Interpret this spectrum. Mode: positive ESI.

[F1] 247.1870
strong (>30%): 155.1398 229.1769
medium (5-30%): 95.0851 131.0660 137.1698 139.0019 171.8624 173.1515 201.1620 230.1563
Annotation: Composition C13H27O4+; not identified further. This scan alone may not settle the call. Much of the strong signal is not assigned to this ion. It comes off at 305 s.

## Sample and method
Sample origin: Homo sapiens
Mass spectrometer: maXis
Preparation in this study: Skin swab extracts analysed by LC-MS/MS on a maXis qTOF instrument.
Sample metadata: material: skin swab extract
Data set: skin swabs
Repository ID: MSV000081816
